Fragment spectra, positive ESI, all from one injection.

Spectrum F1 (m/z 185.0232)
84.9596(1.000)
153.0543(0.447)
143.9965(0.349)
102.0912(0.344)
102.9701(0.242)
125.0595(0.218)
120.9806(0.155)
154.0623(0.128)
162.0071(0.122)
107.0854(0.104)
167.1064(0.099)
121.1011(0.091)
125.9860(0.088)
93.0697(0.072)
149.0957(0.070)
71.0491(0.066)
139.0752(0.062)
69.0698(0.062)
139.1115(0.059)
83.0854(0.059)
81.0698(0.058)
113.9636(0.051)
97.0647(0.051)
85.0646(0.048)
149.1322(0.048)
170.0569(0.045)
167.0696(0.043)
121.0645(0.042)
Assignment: No confident formula. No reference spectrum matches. RT 46 s.

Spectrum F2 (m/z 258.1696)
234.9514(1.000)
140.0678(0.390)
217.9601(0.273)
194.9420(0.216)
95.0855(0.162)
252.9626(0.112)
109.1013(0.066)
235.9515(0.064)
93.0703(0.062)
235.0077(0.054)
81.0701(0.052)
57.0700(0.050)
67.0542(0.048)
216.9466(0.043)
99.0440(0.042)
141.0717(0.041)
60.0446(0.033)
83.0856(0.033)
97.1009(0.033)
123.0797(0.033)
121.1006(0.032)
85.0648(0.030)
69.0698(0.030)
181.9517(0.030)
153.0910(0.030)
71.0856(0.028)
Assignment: Ion formula probably C13H24NO4+. This ion alone may not settle the call. Much of the strong signal is not assigned to this ion. RT 46 s.

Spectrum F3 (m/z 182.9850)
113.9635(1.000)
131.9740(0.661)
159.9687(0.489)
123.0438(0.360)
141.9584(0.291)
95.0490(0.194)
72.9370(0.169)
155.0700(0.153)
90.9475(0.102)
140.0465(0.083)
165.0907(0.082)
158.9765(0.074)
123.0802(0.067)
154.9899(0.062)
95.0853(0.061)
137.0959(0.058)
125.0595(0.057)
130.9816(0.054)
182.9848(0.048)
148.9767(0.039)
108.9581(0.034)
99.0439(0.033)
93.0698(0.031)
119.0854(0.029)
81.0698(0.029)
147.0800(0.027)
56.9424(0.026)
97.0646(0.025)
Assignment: Probably not a sample metabolite as such: iron adduct ion, FeC5H7N2O2+. RT 48 s.

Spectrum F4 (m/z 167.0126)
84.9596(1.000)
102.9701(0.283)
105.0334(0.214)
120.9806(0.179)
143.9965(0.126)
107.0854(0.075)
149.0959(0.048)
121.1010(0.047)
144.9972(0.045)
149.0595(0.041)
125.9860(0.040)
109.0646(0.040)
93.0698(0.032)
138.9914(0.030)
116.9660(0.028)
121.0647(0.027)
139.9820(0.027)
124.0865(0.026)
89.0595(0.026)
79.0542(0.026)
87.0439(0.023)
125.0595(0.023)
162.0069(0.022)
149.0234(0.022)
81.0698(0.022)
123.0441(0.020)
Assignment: Reads as inorganic or metal-containing ion. A better scan would help confirm this. RT 48 s.

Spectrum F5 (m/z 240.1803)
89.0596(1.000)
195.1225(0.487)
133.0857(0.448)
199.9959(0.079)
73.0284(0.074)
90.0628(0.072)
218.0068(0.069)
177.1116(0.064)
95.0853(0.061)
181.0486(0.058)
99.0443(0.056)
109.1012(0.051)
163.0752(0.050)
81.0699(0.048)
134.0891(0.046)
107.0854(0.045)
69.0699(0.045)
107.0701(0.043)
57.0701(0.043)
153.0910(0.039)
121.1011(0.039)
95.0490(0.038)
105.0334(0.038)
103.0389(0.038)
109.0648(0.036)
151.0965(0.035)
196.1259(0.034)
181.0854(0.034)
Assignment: Likely 3,6,9,12-Tetraoxatetradecan-1-ol, CCOCCOCCOCCOCCO (C10H22O5, [M+NH4]+). RT 48 s.
Chance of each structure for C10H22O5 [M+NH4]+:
3,6,9,12-Tetraoxatetradecan-1-ol, CCOCCOCCOCCOCCO: 0.73
something else: 0.27
Peak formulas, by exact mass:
195.1225: C8H19O5+ (loss of C2H7N)
177.1116: C8H17O4+ (loss of C2H9NO)
109.1012: C8H13+ (loss of C2H13NO5)
107.0854: C8H11+ (loss of C2H15NO5)
107.0701: C4H11O3+ (*OCCOCCO)
99.0443: C5H7O2+ (loss of C5H19NO3)
95.0853: C7H11+ (loss of C3H15NO5)
89.0596: C4H9O2+ (loss of C6H17NO3)
81.0699: C6H9+ (loss of C4H17NO5)
73.0284: C3H5O2+ (loss of C7H21NO3)
69.0699: C5H9+ (loss of C5H17NO5)
57.0701: C4H9+ (loss of C6H17NO5)

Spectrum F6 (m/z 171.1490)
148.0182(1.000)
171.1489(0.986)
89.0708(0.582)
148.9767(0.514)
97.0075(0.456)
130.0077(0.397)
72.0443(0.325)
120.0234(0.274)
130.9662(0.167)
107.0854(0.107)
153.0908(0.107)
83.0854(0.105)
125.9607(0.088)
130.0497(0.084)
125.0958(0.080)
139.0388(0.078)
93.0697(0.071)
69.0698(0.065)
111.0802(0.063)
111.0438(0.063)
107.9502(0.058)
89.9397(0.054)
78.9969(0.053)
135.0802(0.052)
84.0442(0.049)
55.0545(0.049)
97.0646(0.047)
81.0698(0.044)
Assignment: The ion is C9H19N2O+. A better scan would help confirm this. Much of the strong signal is not assigned to this ion. RT 48 s.

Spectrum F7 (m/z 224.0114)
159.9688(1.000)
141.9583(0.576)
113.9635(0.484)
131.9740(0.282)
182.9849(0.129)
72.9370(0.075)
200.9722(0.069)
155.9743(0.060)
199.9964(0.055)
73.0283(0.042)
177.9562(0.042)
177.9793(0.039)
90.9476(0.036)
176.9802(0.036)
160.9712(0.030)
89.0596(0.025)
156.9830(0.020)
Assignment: Reads as inorganic or metal-containing ion. RT 49 s.

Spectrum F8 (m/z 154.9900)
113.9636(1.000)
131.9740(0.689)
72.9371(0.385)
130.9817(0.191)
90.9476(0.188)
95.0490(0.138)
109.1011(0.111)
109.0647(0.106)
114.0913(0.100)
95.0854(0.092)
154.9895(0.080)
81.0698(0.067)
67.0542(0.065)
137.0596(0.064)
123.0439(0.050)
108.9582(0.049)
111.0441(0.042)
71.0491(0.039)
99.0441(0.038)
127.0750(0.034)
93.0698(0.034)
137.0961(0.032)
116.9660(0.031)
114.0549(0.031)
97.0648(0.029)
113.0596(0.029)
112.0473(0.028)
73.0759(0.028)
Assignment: Probably not a sample metabolite as such: iron adduct ion, FeC4H7N2O+. RT 51 s.

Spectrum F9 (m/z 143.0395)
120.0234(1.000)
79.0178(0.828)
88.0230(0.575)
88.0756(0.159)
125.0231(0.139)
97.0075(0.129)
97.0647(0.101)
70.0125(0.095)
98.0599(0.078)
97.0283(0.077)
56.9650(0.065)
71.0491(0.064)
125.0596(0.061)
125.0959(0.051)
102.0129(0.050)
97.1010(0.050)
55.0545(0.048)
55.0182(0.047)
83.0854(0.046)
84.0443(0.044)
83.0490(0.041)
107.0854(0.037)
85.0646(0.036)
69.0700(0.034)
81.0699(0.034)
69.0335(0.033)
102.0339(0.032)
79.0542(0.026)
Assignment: Small ions: 98.0599 C5H8NO+, 97.0647 C6H9O+, 71.0491 C4H7O+. No confident formula. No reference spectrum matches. RT 51 s.

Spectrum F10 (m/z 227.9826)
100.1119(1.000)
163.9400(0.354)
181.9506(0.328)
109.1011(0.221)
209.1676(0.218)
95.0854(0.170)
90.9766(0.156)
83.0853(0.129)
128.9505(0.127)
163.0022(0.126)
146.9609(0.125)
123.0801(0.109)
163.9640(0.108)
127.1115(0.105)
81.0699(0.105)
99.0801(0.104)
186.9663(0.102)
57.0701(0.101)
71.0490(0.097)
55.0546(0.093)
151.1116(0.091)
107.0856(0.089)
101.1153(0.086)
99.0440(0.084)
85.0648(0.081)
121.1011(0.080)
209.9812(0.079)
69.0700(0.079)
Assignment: Probably not a sample metabolite as such: iron adduct ion, FeC6H8N2O4+. RT 52 s.

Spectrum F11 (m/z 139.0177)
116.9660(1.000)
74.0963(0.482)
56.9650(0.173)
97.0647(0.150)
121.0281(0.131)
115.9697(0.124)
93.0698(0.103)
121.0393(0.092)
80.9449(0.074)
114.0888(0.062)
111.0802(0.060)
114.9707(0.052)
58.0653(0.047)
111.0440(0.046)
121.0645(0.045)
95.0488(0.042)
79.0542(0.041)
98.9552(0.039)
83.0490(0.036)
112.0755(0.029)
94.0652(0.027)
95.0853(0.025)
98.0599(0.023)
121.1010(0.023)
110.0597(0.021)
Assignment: No confident formula. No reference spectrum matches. RT 54 s.

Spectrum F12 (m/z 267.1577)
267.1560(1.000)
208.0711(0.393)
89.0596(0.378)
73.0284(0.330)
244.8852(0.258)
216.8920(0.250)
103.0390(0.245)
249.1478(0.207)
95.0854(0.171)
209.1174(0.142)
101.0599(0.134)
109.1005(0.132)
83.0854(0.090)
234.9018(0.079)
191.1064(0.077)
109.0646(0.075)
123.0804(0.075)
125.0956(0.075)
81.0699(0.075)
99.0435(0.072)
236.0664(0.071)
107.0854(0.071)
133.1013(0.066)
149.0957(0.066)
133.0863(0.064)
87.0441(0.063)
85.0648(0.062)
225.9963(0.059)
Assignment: Losses from the precursor: H2O to 249.1478. Small ions: 149.0957 C10H13O+, 133.1013 C10H13+, 125.0956 C8H13O+, 123.0804 C8H11O+, 109.1005 C8H13+, 109.0646 C7H9O+, 107.0854 C8H11+, 103.0390 C4H7O3+, 101.0599 C5H9O2+, 99.0435 C5H7O2+, 95.0854 C7H11+, 89.0596 C4H9O2+, 87.0441 C4H7O2+, 85.0648 C5H9O+, 83.0854 C6H11+, 81.0699 C6H9+, 73.0284 C3H5O2+. No confident formula. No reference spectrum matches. RT 54 s.

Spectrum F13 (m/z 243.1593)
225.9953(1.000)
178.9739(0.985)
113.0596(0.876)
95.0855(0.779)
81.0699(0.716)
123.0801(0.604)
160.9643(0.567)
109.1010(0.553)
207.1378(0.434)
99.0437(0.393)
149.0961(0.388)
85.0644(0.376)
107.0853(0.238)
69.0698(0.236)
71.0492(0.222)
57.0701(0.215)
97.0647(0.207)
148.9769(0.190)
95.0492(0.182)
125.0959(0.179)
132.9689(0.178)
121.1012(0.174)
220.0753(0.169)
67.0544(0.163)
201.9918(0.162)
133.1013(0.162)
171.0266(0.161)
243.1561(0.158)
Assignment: Ion formula probably C13H23O4+. This ion alone may not settle the call. RT 55 s.
Peak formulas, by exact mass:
243.1561: precursor
207.1378: C13H19O2+ (loss of 2 H2O)
149.0961: C10H13O+ (loss of C3H10O3)
133.1013: C10H13+ (loss of C3H10O4)
125.0959: C8H13O+ (loss of C5H10O3)
123.0801: C8H11O+ (loss of C5H12O3)
121.1012: C9H13+ (loss of C4H10O4)
113.0596: C6H9O2+ (loss of C7H14O2)
109.1010: C8H13+ (loss of C5H10O4)
107.0853: C8H11+ (loss of C5H12O4)
99.0437: C5H7O2+ (loss of C8H16O2)
97.0647: C6H9O+ (loss of C7H14O3)
95.0855: C7H11+ (loss of C6H12O4)
95.0492: C6H7O+ (loss of C7H16O3)
85.0644: C5H9O+ (loss of C8H14O3)
81.0699: C6H9+ (loss of C7H14O4)
71.0492: C4H7O+ (loss of C9H16O3)
69.0698: C5H9+ (loss of C8H14O4)
67.0544: C5H7+ (loss of C8H16O4)
57.0701: C4H9+ (loss of C9H14O4)

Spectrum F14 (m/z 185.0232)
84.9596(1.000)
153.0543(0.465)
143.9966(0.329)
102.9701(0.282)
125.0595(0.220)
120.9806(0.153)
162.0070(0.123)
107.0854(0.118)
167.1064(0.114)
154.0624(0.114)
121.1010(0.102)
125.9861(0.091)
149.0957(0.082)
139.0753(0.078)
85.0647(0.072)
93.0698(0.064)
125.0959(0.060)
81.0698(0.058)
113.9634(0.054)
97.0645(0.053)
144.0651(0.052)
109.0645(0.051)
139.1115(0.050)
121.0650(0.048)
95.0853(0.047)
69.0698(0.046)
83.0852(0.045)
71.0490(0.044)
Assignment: No confident formula. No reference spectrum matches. RT 57 s.

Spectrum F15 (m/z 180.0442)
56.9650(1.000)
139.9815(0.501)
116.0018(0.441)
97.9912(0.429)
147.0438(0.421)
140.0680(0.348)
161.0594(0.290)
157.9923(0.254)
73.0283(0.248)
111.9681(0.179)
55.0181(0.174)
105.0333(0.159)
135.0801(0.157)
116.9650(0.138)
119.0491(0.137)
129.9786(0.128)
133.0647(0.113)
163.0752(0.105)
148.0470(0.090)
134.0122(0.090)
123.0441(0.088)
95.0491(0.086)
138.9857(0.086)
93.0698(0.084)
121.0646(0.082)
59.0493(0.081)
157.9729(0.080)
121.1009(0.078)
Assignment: Small ions: 73.0283 C3H5O2+, 59.0493 C3H7O+, 55.0181 C3H3O+. No confident formula. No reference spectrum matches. RT 57 s.

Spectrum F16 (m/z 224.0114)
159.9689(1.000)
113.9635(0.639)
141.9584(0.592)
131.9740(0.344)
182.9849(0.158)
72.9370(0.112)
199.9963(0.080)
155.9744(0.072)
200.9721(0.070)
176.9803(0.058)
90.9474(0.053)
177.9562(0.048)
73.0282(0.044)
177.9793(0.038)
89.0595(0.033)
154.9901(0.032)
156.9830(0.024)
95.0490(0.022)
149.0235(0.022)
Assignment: Reads as inorganic or metal-containing ion. RT 59 s.

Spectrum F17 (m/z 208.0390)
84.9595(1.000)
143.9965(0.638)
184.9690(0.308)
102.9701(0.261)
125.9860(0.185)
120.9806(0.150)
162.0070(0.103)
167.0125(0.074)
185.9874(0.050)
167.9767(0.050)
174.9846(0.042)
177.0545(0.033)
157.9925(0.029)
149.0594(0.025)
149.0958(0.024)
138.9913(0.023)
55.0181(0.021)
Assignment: Probably not a sample metabolite as such: calcium adduct ion, CaC7H10N3O2+. RT 60 s.

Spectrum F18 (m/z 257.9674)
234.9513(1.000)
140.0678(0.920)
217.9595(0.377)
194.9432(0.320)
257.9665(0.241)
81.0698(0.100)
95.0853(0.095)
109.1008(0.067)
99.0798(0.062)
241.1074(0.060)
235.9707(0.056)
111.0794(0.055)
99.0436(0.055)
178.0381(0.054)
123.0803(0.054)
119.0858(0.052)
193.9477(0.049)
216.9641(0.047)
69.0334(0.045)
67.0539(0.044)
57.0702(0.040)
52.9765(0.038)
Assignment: No confident formula. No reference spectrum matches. RT 61 s.

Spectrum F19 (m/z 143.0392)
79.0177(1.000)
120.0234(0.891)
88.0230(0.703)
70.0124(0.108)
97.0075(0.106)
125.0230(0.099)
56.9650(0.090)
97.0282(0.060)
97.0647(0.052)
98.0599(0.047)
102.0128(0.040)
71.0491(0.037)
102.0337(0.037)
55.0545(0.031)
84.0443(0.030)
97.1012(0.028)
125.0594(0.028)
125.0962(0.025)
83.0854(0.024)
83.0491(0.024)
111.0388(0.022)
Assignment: Small ions: 97.0647 C6H9O+. No confident formula. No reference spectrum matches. RT 61 s.

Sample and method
Mass spectrometer: Q Exactive
This injection: method: C18 positive ESI Q Exactive Plus; run type: blank
Dataset: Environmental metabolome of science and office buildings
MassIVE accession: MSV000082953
